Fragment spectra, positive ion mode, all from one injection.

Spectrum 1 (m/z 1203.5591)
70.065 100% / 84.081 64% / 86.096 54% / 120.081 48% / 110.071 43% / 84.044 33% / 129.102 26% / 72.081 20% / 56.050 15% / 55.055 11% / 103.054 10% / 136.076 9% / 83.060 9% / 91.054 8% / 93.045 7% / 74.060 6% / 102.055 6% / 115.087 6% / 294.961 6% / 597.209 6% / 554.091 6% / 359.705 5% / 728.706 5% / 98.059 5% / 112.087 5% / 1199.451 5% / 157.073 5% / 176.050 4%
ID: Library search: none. No formula scored well. By mass alone: 136.076 C8H10NO+, 129.102 C6H13N2O+, 120.081 C8H10N+, 115.087 C5H11N2O+, 112.087 C5H10N3+, 110.071 C5H8N3+, 103.054 C8H7+, 102.055 C4H8NO2+, 93.045 C5H5N2+, 91.054 C7H7+, 86.096 C5H12N+, 84.081 C5H10N+, 84.044 C4H6NO+, 83.060 C4H7N2+, 74.060 C3H8NO+, 72.081 C4H10N+, 70.065 C4H8N+, 56.050 C3H6N+, 55.055 C4H7+. It comes off at 325 s.

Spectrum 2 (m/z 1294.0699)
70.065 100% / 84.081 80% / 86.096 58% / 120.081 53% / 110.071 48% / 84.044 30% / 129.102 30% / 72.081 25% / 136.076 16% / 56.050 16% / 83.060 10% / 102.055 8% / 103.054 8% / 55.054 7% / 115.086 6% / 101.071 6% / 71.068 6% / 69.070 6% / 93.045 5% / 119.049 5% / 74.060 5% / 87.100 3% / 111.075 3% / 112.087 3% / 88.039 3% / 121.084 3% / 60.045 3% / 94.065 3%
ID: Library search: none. No formula scored well. By mass alone: 136.076 C8H10NO+, 129.102 C6H13N2O+, 120.081 C8H10N+, 115.086 C5H11N2O+, 110.071 C5H8N3+, 103.054 C8H7+, 102.055 C4H8NO2+, 101.071 C4H9N2O+, 93.045 C5H5N2+, 86.096 C5H12N+, 84.081 C5H10N+, 84.044 C4H6NO+, 83.060 C4H7N2+, 72.081 C4H10N+, 70.065 C4H8N+, 69.070 C5H9+, 56.050 C3H6N+, 55.054 C4H7+. It comes off at 326 s.

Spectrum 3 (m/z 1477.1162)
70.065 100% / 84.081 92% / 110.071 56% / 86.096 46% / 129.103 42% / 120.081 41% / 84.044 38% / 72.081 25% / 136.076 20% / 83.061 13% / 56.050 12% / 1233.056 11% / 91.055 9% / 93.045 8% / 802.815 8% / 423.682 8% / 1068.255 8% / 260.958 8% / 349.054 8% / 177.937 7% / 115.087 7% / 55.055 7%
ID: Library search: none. No formula scored well. By mass alone: 136.076 C8H10NO+, 129.103 C6H13N2O+, 120.081 C8H10N+, 115.087 C5H11N2O+, 110.071 C5H8N3+, 91.055 C7H7+, 86.096 C5H12N+, 84.081 C5H10N+, 84.044 C4H6NO+, 83.061 C4H7N2+, 72.081 C4H10N+, 70.065 C4H8N+, 56.050 C3H6N+, 55.055 C4H7+. It comes off at 326 s.

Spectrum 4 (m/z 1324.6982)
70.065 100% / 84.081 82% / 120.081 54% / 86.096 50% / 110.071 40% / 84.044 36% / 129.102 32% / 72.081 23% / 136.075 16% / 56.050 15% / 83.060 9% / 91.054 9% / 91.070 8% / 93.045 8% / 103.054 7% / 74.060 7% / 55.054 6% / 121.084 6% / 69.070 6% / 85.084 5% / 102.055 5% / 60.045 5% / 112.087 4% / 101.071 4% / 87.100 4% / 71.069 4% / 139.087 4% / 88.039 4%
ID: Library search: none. No formula scored well. By mass alone: 136.075 C8H10NO+, 129.102 C6H13N2O+, 120.081 C8H10N+, 110.071 C5H8N3+, 103.054 C8H7+, 102.055 C4H8NO2+, 93.045 C5H5N2+, 91.054 C7H7+, 86.096 C5H12N+, 84.081 C5H10N+, 84.044 C4H6NO+, 83.060 C4H7N2+, 74.060 C3H8NO+, 72.081 C4H10N+, 70.065 C4H8N+, 69.070 C5H9+, 56.050 C3H6N+, 55.054 C4H7+. It comes off at 326 s.

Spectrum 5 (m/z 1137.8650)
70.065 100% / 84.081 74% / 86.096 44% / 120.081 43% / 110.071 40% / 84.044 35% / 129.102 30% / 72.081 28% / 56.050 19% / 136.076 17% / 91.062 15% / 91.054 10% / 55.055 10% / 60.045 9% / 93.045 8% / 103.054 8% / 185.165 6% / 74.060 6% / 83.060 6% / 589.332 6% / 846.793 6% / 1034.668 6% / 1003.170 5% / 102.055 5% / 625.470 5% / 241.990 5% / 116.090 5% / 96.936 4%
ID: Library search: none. No formula scored well. By mass alone: 136.076 C8H10NO+, 129.102 C6H13N2O+, 120.081 C8H10N+, 110.071 C5H8N3+, 103.054 C8H7+, 102.055 C4H8NO2+, 93.045 C5H5N2+, 91.054 C7H7+, 86.096 C5H12N+, 84.081 C5H10N+, 84.044 C4H6NO+, 83.060 C4H7N2+, 74.060 C3H8NO+, 72.081 C4H10N+, 70.065 C4H8N+, 60.045 C2H6NO+, 56.050 C3H6N+, 55.055 C4H7+. It comes off at 327 s.

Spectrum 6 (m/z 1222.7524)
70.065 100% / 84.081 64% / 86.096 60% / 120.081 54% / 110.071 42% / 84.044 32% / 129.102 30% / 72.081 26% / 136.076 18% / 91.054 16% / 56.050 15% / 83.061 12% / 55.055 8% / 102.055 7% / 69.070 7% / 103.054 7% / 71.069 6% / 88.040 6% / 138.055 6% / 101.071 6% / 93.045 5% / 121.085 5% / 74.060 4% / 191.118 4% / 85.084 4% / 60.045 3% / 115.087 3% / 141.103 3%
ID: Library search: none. No formula scored well. By mass alone: 138.055 C7H8NO2+, 136.076 C8H10NO+, 129.102 C6H13N2O+, 120.081 C8H10N+, 110.071 C5H8N3+, 103.054 C8H7+, 102.055 C4H8NO2+, 101.071 C4H9N2O+, 93.045 C5H5N2+, 91.054 C7H7+, 88.040 C3H6NO2+, 86.096 C5H12N+, 84.081 C5H10N+, 84.044 C4H6NO+, 83.061 C4H7N2+, 72.081 C4H10N+, 70.065 C4H8N+, 69.070 C5H9+, 56.050 C3H6N+, 55.055 C4H7+. It comes off at 328 s.

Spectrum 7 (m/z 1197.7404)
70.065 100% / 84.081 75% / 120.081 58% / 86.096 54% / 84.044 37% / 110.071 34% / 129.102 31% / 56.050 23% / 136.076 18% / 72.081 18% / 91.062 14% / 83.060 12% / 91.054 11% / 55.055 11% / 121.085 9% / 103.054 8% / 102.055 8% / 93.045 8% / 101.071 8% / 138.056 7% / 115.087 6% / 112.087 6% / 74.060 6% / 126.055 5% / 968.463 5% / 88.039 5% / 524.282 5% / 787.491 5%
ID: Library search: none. No formula scored well. By mass alone: 138.056 C7H8NO2+, 136.076 C8H10NO+, 129.102 C6H13N2O+, 126.055 C6H8NO2+, 120.081 C8H10N+, 115.087 C5H11N2O+, 112.087 C5H10N3+, 110.071 C5H8N3+, 103.054 C8H7+, 102.055 C4H8NO2+, 101.071 C4H9N2O+, 93.045 C5H5N2+, 91.054 C7H7+, 88.039 C3H6NO2+, 86.096 C5H12N+, 84.081 C5H10N+, 84.044 C4H6NO+, 83.060 C4H7N2+, 74.060 C3H8NO+, 72.081 C4H10N+, 70.065 C4H8N+, 56.050 C3H6N+, 55.055 C4H7+. It comes off at 328 s.

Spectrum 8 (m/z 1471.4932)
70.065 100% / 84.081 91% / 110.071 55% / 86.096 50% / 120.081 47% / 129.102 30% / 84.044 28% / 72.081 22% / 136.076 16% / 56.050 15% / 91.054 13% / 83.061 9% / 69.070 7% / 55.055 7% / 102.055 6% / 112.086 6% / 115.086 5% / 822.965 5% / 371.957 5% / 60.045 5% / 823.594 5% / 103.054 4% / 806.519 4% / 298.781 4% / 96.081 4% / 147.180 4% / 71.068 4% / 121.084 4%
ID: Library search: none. No formula scored well. By mass alone: 136.076 C8H10NO+, 129.102 C6H13N2O+, 120.081 C8H10N+, 112.086 C5H10N3+, 110.071 C5H8N3+, 102.055 C4H8NO2+, 91.054 C7H7+, 86.096 C5H12N+, 84.081 C5H10N+, 84.044 C4H6NO+, 83.061 C4H7N2+, 72.081 C4H10N+, 70.065 C4H8N+, 69.070 C5H9+, 56.050 C3H6N+, 55.055 C4H7+. It comes off at 328 s.

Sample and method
Species: Mus musculus
Acquired on: Q Exactive
Material: blood serum
Extract: 70% methanol
Data set: BAAT knockout mouse metabolome
Keywords: Mouse, bile acid, BAAT
